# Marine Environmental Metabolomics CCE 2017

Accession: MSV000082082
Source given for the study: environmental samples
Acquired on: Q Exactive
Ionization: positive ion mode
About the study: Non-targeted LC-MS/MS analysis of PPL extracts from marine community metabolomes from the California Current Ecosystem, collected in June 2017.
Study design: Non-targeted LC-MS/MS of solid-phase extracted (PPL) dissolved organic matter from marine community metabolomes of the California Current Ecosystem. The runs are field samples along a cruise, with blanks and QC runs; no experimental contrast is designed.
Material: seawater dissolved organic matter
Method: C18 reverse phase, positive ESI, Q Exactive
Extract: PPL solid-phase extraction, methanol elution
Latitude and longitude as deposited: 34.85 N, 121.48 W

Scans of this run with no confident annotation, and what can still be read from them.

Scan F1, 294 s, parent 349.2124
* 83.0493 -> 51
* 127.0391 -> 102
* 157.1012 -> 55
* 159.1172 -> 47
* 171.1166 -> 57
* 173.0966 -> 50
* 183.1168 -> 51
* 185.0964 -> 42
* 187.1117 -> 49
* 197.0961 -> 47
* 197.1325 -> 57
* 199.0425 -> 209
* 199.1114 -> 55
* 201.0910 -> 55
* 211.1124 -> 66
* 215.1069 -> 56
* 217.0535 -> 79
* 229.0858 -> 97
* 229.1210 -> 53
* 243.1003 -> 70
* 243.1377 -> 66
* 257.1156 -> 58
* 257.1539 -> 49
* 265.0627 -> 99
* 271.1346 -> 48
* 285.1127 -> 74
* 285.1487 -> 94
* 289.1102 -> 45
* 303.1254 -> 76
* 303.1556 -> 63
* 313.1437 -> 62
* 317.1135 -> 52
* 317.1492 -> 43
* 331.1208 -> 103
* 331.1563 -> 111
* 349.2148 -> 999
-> Low-mass fragments fit 159.1172 C12H15+, 127.0391 C6H7O3+, 83.0493 C5H7O+.

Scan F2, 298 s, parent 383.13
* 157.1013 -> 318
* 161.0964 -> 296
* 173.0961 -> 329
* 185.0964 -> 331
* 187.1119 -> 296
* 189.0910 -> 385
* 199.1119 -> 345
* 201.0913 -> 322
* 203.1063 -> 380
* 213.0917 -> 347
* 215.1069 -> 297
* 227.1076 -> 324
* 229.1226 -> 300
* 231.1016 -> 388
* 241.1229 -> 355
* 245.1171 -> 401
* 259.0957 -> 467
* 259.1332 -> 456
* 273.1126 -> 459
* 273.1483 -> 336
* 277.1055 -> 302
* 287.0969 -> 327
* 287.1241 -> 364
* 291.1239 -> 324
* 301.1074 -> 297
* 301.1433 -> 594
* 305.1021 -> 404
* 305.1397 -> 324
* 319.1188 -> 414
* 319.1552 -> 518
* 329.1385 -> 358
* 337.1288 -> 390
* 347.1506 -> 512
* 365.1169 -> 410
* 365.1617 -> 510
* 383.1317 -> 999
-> Probably not a sample metabolite as such: calcium adduct ion, CaC18H28O4Cl+. Estimated probability 0.63.

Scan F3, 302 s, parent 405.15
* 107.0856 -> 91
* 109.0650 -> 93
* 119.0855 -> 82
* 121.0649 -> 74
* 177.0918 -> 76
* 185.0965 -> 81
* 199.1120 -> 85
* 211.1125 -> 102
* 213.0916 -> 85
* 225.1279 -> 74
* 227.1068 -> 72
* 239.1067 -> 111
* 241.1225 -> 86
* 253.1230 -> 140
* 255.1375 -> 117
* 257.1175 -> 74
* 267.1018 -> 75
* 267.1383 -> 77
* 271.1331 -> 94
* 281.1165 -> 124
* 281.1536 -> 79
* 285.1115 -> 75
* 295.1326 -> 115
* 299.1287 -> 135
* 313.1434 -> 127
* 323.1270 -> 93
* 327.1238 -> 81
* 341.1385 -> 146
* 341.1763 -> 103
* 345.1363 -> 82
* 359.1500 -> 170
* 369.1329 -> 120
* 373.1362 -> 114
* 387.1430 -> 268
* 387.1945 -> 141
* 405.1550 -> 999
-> Low-mass fragments fit 119.0855 C9H11+, 109.0650 C7H9O+, 107.0856 C8H11+.

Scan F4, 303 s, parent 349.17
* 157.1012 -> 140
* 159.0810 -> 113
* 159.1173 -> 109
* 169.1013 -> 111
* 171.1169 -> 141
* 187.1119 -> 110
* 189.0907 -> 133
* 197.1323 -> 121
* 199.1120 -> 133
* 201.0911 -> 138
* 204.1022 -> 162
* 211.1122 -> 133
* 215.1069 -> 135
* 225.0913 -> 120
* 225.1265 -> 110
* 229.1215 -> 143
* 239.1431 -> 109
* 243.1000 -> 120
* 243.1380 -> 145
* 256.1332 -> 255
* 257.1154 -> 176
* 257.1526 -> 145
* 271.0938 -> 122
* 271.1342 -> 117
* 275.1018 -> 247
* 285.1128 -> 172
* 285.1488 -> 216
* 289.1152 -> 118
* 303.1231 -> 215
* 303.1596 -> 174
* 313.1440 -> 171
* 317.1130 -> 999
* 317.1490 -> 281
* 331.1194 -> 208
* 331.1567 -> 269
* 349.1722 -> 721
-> Probably not a sample metabolite as such: calcium adduct ion, CaC13H31N3O3S+. Estimated probability 0.54.

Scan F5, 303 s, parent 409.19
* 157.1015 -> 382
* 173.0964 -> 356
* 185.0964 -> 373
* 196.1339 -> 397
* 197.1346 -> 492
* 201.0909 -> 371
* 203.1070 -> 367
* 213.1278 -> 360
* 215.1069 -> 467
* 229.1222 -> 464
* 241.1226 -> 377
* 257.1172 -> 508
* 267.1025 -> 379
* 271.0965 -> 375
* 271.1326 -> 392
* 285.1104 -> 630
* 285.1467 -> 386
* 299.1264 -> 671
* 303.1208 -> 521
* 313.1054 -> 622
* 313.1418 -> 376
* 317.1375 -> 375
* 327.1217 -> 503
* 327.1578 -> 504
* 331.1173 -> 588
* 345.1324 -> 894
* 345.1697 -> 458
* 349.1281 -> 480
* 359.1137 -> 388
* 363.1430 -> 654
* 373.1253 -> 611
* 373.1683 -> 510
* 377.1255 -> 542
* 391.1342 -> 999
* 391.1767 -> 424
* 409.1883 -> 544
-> Probably not a sample metabolite as such: calcium adduct ion, CaC17H36NO5Cl+. A better scan would help confirm this. Estimated probability 0.70.

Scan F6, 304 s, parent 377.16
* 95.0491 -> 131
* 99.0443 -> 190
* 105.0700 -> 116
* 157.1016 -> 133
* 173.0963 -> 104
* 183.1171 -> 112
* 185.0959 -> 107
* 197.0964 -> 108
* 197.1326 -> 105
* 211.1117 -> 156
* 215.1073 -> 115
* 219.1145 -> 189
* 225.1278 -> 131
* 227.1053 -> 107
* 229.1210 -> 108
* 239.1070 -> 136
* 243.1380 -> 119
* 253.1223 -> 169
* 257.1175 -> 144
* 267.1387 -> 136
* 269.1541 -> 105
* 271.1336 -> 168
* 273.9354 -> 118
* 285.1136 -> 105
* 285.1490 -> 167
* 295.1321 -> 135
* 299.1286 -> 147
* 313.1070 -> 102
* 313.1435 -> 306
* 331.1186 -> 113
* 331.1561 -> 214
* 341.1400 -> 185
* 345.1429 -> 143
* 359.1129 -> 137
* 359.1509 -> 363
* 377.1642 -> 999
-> Low-mass fragments fit 105.0700 C8H9+, 99.0443 C5H7O2+.

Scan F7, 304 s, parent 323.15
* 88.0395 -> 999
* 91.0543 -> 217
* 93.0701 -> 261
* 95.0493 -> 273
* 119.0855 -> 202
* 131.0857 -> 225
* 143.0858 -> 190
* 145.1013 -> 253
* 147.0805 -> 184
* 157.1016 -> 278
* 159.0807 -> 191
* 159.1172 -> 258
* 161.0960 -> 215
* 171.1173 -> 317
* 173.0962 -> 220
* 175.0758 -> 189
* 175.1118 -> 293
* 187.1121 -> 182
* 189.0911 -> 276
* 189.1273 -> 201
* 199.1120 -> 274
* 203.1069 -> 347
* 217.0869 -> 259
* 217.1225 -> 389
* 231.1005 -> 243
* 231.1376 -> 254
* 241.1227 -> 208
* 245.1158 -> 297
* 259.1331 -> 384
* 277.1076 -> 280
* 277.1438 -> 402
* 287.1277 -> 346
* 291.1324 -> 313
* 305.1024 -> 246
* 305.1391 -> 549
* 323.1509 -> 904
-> Low-mass fragments fit 159.1172 C12H15+, 143.0858 C11H11+, 131.0857 C10H11+, 119.0855 C9H11+, 95.0493 C6H7O+, 93.0701 C7H9+, 91.0543 C7H7+, 88.0395 C3H6NO2+. Possible markers: 91.0543 (benzyl or tropylium).

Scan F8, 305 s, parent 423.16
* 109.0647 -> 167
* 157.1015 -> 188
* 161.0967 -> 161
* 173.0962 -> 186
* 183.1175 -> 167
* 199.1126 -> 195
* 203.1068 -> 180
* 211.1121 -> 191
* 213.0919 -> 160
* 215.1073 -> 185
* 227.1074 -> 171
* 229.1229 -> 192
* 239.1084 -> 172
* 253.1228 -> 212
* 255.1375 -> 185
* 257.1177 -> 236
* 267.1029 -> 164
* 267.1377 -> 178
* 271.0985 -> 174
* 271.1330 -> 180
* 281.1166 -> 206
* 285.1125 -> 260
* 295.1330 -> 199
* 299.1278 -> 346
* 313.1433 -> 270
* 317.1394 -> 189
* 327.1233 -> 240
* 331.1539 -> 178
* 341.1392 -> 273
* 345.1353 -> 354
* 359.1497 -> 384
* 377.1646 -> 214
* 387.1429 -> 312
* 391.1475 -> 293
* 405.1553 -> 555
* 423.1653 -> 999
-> Probably not a sample metabolite as such: calcium adduct ion, CaC16H33NO7S+. Estimated probability 0.82.

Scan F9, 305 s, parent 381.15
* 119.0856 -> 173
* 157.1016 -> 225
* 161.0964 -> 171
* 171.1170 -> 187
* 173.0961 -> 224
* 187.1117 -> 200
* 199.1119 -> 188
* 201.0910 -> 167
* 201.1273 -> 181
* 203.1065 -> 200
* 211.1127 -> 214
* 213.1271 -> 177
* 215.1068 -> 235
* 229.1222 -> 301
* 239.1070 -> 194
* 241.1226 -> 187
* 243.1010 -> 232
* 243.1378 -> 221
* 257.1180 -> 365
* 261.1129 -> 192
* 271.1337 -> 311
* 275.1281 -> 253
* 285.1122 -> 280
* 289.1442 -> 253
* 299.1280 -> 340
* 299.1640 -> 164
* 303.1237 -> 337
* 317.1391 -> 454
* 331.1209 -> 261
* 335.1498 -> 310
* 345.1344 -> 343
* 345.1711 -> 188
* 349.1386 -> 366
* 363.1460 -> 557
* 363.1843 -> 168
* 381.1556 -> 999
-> Probably not a sample metabolite as such: calcium adduct ion, CaC14H31NO6S+. Estimated probability 0.60.

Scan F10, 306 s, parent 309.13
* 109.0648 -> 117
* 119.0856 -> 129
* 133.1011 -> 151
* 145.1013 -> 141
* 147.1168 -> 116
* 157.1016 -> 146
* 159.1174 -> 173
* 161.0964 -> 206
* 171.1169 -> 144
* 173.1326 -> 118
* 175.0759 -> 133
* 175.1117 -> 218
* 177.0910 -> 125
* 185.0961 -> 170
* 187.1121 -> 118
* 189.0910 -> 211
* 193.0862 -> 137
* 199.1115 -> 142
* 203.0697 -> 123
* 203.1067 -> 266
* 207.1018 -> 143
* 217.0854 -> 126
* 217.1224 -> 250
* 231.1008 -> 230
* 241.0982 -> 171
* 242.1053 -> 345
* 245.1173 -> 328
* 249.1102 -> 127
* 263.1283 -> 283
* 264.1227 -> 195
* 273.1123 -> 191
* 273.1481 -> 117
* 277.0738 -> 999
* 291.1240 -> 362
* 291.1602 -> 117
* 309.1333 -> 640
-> Low-mass fragments fit 159.1174 C12H15+, 147.1168 C11H15+, 133.1011 C10H13+, 119.0856 C9H11+.

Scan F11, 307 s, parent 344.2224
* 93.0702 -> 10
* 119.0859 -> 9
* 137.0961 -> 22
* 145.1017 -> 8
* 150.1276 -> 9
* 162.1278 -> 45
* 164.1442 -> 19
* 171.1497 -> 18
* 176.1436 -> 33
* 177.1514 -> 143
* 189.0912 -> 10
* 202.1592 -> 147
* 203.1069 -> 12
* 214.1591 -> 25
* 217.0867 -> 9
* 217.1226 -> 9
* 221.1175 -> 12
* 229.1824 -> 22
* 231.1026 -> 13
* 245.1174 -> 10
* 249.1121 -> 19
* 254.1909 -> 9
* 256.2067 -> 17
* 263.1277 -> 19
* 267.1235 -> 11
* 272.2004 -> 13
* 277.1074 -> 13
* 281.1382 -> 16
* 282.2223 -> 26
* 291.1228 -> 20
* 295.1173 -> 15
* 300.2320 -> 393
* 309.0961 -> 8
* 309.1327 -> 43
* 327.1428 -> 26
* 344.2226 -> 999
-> Low-mass fragments fit 162.1278 C11H16N+.

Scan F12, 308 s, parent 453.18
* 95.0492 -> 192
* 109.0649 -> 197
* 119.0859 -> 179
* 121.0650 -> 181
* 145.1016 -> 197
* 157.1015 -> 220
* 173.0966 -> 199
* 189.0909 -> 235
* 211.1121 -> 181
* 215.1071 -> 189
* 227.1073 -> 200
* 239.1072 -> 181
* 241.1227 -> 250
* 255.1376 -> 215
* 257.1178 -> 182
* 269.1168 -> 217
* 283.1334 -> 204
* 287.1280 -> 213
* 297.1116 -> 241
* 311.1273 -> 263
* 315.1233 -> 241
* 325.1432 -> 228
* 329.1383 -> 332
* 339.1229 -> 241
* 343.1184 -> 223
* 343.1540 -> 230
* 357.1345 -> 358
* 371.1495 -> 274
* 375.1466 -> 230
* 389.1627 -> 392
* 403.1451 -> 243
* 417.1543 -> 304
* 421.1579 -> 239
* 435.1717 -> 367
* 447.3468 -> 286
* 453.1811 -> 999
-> Likely metal adduct ion. Estimated probability 0.55.

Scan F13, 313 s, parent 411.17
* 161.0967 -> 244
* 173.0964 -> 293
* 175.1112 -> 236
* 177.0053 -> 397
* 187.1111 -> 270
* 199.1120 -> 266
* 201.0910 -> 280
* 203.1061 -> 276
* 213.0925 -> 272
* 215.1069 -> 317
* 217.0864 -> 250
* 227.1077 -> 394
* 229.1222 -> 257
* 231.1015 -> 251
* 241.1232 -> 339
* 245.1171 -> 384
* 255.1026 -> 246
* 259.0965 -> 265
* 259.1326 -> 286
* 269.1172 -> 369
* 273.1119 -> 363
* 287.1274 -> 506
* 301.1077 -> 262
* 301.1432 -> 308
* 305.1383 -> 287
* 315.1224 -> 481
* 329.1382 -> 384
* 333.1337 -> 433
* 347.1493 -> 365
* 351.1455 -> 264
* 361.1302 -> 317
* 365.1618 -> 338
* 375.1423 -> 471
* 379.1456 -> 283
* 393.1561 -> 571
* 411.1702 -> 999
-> Probably not a sample metabolite as such: calcium adduct ion, CaC16H34NO6Cl+. Estimated probability 0.74.

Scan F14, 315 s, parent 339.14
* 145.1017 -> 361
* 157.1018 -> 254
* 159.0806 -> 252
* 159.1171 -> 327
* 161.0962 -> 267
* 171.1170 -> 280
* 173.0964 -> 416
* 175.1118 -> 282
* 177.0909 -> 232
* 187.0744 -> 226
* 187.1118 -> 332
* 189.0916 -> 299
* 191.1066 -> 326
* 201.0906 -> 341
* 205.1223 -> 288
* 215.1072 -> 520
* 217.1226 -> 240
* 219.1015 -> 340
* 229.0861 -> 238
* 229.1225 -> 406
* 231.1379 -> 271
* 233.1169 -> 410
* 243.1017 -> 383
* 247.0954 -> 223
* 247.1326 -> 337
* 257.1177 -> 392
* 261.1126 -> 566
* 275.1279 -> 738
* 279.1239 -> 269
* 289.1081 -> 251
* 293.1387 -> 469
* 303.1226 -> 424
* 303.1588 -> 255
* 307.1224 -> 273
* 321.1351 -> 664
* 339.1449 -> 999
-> Probably not a sample metabolite as such: calcium adduct ion, CaC17H28O2Cl+. Estimated probability 0.53.

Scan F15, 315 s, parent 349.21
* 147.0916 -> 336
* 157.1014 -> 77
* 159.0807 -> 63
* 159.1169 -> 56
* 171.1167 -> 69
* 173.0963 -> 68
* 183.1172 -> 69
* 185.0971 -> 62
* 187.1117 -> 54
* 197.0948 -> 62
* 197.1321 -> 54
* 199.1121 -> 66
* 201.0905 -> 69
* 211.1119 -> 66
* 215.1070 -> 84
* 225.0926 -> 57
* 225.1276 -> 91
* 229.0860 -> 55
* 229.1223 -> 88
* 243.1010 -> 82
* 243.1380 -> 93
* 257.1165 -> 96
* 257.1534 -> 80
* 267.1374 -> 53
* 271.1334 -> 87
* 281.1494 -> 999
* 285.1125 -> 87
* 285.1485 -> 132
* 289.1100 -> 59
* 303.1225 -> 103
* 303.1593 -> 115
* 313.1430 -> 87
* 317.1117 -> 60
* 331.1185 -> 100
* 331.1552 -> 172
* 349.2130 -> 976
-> Low-mass fragments fit 147.0916 C9H11N2+.
